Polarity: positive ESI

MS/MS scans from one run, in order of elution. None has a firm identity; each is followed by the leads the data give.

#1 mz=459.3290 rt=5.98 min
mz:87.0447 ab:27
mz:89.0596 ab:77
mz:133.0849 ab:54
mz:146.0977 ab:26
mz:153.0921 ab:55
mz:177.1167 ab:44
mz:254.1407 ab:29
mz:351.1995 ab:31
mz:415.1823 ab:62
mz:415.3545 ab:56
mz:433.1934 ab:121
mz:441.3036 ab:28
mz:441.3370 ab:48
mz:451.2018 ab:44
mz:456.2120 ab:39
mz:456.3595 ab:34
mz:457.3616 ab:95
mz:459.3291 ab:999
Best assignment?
Ion formula probably C23H48NaO7+. Another ion of the same compound would help confirm this.

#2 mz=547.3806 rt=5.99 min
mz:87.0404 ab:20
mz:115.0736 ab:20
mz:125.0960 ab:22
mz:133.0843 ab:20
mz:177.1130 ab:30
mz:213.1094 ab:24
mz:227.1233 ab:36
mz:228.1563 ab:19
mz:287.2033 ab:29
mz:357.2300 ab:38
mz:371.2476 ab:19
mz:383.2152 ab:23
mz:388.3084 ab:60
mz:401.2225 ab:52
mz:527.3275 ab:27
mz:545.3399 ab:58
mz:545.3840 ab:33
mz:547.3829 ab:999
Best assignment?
Ion formula probably C27H56NaO9+. Another ion of the same compound would help confirm this.

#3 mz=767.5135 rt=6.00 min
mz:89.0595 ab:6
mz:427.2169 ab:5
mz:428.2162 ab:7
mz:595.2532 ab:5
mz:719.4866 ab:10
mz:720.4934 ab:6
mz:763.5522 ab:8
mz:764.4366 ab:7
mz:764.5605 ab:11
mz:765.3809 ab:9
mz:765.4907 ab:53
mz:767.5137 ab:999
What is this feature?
Ion formula probably C37H76NaO14+. Another ion of the same compound would help confirm this.

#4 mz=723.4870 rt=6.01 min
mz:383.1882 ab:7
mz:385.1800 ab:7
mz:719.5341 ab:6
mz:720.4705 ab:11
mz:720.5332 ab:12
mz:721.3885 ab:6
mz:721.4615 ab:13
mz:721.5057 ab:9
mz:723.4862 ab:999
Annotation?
The ion is C35H72NaO13+. Another ion of the same compound would help confirm this.

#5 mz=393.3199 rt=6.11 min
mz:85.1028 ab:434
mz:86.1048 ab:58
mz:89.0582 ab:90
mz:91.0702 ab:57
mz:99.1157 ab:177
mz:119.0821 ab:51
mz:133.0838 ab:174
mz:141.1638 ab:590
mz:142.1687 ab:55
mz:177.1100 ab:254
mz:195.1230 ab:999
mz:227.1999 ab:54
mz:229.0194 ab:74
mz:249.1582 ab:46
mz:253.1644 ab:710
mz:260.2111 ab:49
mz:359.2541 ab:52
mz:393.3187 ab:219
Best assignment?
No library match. Ranked ion formulas (unconfirmed): C21H45O6+, score 0.21. Small ions: 141.1638 C10H21+.

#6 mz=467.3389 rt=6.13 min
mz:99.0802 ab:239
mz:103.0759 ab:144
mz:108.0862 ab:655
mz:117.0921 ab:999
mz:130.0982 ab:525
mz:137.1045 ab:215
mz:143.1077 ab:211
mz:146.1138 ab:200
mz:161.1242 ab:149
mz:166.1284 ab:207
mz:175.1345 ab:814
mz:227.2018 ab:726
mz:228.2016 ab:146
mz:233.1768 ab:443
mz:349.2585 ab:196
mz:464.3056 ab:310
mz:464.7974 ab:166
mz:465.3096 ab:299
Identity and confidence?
Ion formula probably C27H47O6+. This scan alone may not settle the call.

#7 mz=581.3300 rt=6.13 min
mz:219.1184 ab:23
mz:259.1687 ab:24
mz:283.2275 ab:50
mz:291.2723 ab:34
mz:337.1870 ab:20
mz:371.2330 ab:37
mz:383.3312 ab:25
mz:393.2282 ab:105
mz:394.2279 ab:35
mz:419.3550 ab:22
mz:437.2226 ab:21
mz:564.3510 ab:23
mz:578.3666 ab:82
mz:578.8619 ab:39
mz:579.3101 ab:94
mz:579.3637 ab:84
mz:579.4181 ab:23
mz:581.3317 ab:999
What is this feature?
The ion is C29H50NaO10+. This scan alone may not settle the call.

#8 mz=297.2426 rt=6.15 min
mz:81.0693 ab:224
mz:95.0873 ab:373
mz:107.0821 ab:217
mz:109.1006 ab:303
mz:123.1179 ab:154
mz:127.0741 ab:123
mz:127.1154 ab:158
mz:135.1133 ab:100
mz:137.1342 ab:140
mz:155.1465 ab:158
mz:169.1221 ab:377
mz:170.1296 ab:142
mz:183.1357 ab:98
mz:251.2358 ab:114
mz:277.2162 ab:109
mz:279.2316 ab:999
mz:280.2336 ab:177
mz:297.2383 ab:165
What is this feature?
The ion is C18H33O3+. This scan alone may not settle the call.

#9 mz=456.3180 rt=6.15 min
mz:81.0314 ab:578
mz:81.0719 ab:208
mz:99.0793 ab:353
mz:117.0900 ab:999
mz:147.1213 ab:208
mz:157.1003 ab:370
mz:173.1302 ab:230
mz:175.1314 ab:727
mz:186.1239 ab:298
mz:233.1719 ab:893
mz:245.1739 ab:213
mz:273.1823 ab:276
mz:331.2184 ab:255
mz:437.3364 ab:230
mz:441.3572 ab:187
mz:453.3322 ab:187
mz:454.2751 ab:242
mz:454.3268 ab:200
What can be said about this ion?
Ion formula probably C21H46NO9+. This scan alone may not settle the call. Some main peaks are unassigned, so the spectrum may be mixed.

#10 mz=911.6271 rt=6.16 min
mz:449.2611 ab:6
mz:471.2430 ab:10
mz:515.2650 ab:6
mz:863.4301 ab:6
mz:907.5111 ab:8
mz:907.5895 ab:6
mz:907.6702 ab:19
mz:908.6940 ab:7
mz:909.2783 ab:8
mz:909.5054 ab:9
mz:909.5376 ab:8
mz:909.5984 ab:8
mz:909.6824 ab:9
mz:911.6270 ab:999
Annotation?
The ion is C45H92NaO16+. Another ion of the same compound would help confirm this.

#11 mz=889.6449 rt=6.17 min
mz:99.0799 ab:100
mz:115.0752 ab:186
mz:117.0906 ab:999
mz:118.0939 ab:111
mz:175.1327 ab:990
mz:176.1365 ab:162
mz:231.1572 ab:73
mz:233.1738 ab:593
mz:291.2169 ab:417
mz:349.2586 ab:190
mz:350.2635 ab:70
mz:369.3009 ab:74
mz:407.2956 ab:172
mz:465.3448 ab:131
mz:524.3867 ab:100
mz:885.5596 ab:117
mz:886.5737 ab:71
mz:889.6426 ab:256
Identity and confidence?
Fragment formulas: 175.1327 C9H19O3+, 117.0906 C6H13O2+. Tentatively CC(O)COC(C)COC(C)COC(C)COC(C)COC(C)COC(C)COC(C)COC(C)COC(C)COC(C)COC(C)COC(C)COC(C)COC(C)CO (C45H92O16, [M+H]+).
Ranked candidates for C45H92O16 [M+H]+: CC(O)COC(C)COC(C)COC(C)COC(C)COC(C)COC(C)COC(C)COC(C)COC(C)COC(C)COC(C)COC(C)COC(C)COC(C)CO (0.68) | other (0.32)

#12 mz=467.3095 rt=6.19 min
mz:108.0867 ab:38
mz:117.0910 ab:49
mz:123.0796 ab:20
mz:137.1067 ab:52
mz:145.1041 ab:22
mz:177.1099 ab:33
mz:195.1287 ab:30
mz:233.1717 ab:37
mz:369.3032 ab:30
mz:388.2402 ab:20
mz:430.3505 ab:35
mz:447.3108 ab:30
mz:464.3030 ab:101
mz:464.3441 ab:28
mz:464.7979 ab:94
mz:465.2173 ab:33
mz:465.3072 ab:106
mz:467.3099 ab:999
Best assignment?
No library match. No confident formula. Small ions: 137.1067 C8H13N2+, 117.0910 C6H13O2+.

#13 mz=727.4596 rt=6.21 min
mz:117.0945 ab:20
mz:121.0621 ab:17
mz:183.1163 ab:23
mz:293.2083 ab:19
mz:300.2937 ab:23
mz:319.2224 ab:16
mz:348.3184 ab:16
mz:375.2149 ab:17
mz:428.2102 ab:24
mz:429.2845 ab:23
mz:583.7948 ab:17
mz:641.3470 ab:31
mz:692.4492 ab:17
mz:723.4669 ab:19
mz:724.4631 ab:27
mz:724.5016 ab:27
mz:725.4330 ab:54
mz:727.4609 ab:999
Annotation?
Ion formula probably C39H67O12+. This scan alone may not settle the call.

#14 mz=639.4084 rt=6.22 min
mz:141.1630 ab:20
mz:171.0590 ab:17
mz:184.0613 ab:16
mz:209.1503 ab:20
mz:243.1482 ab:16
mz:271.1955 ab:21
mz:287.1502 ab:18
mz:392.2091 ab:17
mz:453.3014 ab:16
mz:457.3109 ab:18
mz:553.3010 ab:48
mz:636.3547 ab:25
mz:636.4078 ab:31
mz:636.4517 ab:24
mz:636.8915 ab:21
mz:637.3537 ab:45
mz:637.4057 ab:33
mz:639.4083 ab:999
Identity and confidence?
Ion formula probably C33H60NaO10+. This scan alone may not settle the call.

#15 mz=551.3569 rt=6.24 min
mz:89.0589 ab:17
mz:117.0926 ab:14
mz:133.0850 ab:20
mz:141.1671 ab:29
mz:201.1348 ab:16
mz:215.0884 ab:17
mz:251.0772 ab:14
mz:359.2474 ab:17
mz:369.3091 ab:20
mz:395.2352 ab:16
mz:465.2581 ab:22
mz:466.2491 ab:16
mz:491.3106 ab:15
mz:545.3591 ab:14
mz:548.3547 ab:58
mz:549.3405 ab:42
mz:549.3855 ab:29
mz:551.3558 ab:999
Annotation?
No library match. No confident formula. Small ions: 89.0589 C4H9O2+. Possible markers: 89.0589 (polyethylene glycol unit).

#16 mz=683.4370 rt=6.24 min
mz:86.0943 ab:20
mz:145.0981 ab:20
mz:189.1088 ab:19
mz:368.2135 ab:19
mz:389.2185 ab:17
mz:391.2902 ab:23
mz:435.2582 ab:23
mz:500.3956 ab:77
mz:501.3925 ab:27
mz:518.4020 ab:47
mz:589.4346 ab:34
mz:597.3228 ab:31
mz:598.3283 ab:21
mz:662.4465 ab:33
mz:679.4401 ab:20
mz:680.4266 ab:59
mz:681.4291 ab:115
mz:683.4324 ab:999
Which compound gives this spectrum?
Ion formula probably C37H63O11+. This scan alone may not settle the call.

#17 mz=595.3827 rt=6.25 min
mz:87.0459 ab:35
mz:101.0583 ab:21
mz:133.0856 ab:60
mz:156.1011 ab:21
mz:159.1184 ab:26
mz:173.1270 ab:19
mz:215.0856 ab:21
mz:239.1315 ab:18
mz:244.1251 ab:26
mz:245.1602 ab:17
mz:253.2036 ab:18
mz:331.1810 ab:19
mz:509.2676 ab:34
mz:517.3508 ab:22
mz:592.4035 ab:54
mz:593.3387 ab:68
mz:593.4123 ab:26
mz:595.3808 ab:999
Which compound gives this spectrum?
Ion formula probably C33H55O9+. This scan alone may not settle the call.

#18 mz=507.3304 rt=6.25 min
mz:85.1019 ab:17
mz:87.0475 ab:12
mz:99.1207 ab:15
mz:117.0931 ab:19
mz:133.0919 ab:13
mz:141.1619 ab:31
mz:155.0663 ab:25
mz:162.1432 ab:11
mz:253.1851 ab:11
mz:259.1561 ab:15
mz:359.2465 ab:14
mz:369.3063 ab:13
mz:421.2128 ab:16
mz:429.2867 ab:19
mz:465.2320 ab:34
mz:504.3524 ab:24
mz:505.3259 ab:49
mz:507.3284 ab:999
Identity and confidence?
Ion formula probably C29H47O7+. This scan alone may not settle the call.

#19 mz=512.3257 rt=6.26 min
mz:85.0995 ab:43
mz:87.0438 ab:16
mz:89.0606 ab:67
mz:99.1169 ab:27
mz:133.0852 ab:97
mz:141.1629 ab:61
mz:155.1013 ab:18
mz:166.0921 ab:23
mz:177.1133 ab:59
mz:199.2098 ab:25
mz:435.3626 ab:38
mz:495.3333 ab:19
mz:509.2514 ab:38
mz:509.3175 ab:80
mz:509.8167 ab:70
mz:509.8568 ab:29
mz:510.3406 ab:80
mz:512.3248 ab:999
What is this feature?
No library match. No confident formula. Small ions: 141.1629 C10H21+, 99.1169 C7H15+, 87.0438 C4H7O2+.

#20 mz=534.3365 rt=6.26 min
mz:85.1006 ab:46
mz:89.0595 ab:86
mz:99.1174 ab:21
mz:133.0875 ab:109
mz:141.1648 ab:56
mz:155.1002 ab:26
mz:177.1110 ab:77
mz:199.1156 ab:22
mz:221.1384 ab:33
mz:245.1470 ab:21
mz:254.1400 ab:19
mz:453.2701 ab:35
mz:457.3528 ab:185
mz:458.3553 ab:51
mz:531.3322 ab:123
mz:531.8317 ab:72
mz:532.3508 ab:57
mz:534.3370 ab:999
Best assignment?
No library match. No confident formula. Small ions: 89.0595 C4H9O2+, 85.1006 C6H13+. Possible markers: 89.0595 (polyethylene glycol unit).

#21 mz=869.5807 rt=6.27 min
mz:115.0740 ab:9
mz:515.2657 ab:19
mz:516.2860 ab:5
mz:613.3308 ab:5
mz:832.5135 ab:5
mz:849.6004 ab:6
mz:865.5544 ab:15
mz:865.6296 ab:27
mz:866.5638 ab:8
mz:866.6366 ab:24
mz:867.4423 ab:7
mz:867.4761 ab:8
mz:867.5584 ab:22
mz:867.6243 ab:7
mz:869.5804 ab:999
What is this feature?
Ion formula probably C42H86NaO16+. Another ion of the same compound would help confirm this.

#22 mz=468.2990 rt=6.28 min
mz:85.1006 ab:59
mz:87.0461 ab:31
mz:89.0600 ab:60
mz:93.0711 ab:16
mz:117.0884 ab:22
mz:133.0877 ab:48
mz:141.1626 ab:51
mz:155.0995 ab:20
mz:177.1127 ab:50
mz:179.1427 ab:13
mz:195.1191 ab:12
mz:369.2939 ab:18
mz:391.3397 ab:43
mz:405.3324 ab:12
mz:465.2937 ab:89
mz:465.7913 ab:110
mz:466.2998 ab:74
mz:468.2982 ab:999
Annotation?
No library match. No confident formula. Small ions: 89.0600 C4H9O2+, 85.1006 C6H13+. Possible markers: 89.0600 (polyethylene glycol unit).

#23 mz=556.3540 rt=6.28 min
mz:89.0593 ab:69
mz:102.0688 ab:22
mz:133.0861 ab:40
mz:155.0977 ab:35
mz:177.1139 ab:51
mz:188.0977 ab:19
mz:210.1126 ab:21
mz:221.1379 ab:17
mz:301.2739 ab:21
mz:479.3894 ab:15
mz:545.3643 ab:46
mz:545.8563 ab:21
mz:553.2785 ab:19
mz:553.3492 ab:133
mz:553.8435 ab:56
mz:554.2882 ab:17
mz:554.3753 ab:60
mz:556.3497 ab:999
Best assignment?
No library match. No confident formula. Small ions: 133.0861 C6H13O3+, 89.0593 C4H9O2+. Possible markers: 133.0861 (polyethylene glycol unit), 89.0593 (polyethylene glycol unit).

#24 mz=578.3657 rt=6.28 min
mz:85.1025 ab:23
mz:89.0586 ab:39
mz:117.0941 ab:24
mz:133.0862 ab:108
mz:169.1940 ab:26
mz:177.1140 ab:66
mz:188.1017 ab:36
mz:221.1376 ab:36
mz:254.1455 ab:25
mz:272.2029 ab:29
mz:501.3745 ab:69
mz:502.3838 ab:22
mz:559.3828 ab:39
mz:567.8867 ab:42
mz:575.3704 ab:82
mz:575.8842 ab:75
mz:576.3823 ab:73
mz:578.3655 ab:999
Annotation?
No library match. No confident formula. Small ions: 169.1940 C12H25+, 133.0862 C6H13O3+. Possible markers: 133.0862 (polyethylene glycol unit).

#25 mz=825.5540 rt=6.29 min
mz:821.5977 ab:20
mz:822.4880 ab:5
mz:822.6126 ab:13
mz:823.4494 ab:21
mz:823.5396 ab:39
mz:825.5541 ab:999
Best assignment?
Ion formula probably C40H82NaO15+. Another ion of the same compound would help confirm this.
